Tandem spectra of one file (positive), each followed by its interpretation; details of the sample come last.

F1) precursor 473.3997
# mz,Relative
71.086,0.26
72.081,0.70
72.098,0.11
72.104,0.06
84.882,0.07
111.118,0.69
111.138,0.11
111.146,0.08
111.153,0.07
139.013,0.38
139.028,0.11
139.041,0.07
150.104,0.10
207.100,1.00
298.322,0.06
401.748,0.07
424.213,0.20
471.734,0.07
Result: Tentatively alpha-TOCHOPHERYL ACETATE, CC(=O)Oc1c(C)c(C)c2c(c1C)CCC(C)(CCCC(C)CCCC(C)CCCC(C)C)O2 or a related isomer (C31H52O3, [M+H]+). tR 2.6 min.

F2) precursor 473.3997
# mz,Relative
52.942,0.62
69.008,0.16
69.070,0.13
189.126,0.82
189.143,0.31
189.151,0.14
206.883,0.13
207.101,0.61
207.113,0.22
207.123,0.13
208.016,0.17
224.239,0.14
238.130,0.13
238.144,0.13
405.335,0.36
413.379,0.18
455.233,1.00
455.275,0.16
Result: Ion formula probably C31H53O3+. Some main peaks are unassigned, so the spectrum may be mixed. tR 2.9 min.

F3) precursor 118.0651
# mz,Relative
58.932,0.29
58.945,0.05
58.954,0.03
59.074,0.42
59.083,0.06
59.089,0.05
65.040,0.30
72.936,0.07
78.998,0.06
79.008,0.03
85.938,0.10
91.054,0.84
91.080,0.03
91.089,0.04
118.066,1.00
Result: The ion is C8H8N+. tR 2.8 min.

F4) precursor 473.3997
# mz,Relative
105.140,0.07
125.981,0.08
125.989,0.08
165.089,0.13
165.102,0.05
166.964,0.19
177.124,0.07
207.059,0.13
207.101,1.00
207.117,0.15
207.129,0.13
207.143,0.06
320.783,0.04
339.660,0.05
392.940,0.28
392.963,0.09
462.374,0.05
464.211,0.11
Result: Tentatively alpha-TOCHOPHERYL ACETATE, CC(=O)Oc1c(C)c(C)c2c(c1C)CCC(C)(CCCC(C)CCCC(C)CCCC(C)C)O2 or a related isomer (C31H52O3, [M+H]+). Likely class: Prenol lipids. tR 2.7 min.
Candidates for C31H52O3 [M+H]+, with the chance of each: 0.62 alpha-TOCHOPHERYL ACETATE, CC(=O)Oc1c(C)c(C)c2c(c1C)CCC(C)(CCCC(C)CCCC(C)CCCC(C)C)O2 | 0.38 not listed
Fragment ions: 207.101 C12H15O3+ | 207.117 C16H15+

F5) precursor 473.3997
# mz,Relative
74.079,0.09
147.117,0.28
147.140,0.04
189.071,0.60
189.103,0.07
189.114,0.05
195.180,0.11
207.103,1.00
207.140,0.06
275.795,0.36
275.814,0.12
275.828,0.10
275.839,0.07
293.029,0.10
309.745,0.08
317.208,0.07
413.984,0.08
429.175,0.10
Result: The ion is C31H53O3+. A better scan would help confirm this. tR 2.4 min.

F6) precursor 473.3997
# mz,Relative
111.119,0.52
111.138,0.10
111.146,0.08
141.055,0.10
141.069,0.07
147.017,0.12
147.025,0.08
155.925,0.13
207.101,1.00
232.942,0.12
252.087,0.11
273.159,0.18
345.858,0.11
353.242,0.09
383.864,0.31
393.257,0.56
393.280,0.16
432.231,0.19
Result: [M+H]+ of C31H52O3: alpha-TOCHOPHERYL ACETATE, CC(=O)Oc1c(C)c(C)c2c(c1C)CCC(C)(CCCC(C)CCCC(C)CCCC(C)C)O2, or an isomer much like it. Some main peaks are unassigned, so the spectrum may be mixed. tR 2.3 min.

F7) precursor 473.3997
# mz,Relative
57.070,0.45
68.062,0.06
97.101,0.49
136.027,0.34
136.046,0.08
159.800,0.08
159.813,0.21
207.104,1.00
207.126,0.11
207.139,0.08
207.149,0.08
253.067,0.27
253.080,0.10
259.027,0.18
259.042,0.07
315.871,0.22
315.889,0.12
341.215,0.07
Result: The ion is C31H53O3+. Some main peaks are unassigned, so the spectrum may be mixed. tR 2.7 min.

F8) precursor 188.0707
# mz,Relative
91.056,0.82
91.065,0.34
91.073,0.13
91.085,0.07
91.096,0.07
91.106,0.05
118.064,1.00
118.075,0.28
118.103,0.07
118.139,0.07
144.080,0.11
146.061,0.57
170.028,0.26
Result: The ion is C11H10NO2+. Some main peaks are unassigned, so the spectrum may be mixed. tR 2.8 min.

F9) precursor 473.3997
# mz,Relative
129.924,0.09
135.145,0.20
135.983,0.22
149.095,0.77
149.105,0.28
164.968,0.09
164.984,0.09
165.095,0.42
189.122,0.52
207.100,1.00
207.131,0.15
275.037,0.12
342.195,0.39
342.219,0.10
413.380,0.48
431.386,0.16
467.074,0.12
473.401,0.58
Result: Tentatively alpha-TOCHOPHERYL ACETATE, CC(=O)Oc1c(C)c(C)c2c(c1C)CCC(C)(CCCC(C)CCCC(C)CCCC(C)C)O2 or a related isomer (C31H52O3, [M+H]+). tR 2.1 min.

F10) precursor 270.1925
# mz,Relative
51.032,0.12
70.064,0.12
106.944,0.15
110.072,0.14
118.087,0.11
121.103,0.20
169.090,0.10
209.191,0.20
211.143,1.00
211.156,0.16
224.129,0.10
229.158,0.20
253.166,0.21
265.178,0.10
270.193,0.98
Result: Ion formula probably C12H24N5O2+. A better scan would help confirm this. tR 2.4 min.
Candidates for C12H23N5O2 [M+H]+, with the chance of each: 0.29 cyclo(L-Leu-Arg), CC(C)CC1NC(=O)C(CCCNC(=N)N)NC1=O | 0.71 not listed
Fragment ions: 70.064 C4H8N+ | 110.072 C5H8N3+ | 118.087 C5H12NO2+ | 211.143 C11H19N2O2+ | 253.166 C12H21N4O2+ | 270.193 C12H24N5O2+ precursor

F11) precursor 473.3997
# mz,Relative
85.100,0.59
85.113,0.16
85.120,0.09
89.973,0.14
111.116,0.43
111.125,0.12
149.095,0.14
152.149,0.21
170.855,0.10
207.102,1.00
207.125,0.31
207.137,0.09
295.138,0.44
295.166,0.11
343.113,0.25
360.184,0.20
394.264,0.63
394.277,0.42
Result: [M+H]+ of C31H52O3: alpha-TOCHOPHERYL ACETATE, CC(=O)Oc1c(C)c(C)c2c(c1C)CCC(C)(CCCC(C)CCCC(C)CCCC(C)C)O2, or an isomer much like it. Some main peaks are unassigned, so the spectrum may be mixed. tR 3.0 min.

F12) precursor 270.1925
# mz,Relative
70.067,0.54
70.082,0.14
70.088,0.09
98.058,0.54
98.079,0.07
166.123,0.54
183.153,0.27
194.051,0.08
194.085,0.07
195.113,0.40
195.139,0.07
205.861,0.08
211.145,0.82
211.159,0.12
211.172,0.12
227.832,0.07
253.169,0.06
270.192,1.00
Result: Likely formula C12H23N5O2 ([M+H]+, ion C12H24N5O2+). tR 2.2 min.
Candidates for C12H23N5O2 [M+H]+, with the chance of each: 0.46 cyclo(L-Leu-Arg), CC(C)CC1NC(=O)C(CCCNC(=N)N)NC1=O | 0.03 CCC(C)C1NC(=O)C(CCCNC(=N)N)NC1=O (in silico) | 0.51 not listed
Fragment ions: 166.123 C10H16NO+ | 195.113 C10H15N2O2+ | 211.145 C11H19N2O2+ | 270.192 C12H24N5O2+ precursor

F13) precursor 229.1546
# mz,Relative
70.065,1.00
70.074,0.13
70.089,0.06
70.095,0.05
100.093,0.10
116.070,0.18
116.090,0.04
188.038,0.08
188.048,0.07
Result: Likely formula C11H20N2O3 ([M+H]+, ion C11H21N2O3+). Likely class: Carboxylic acids and derivatives. tR 2.9 min.
Candidates for C11H20N2O3 [M+H]+, with the chance of each: 0.14 Pro-ile, CCC(C)C(NC(=O)C1CCCN1)C(=O)O | 0.86 not listed
Fragment ions: 70.065 C4H8N+ | 116.070 C5H10NO2+

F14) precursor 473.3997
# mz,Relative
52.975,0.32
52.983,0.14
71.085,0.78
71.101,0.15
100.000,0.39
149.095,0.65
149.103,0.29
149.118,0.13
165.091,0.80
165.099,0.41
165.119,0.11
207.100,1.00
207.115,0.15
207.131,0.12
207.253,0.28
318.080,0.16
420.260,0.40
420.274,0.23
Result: The ion is C31H53O3+. Some main peaks are unassigned, so the spectrum may be mixed. tR 2.6 min.

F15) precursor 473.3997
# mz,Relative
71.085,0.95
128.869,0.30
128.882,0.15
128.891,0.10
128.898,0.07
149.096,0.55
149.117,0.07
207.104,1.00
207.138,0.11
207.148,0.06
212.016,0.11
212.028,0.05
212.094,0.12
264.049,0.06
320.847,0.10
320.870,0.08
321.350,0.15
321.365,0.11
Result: Ion formula probably C31H53O3+. tR 2.4 min.

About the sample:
Organism or sample type: Bacillus subtilis
Instrument: 6545 Q-TOF LC/MS
Study design: Bacillus subtilis 3610 was grown with or without the tetrazolium salt TTC, which induces antimicrobial activity against Ralstonia solanacearum. Extracts were profiled by LC-MS and molecular networking to find induced metabolites.
Preparation in this study: Culture extracts analysed by LC-MS/MS on an Agilent 6545 Q-TOF.
Sample: strain: NCIB 3610
Data set: Bacillus subtilis 3610 TTC induction preliminary results v1
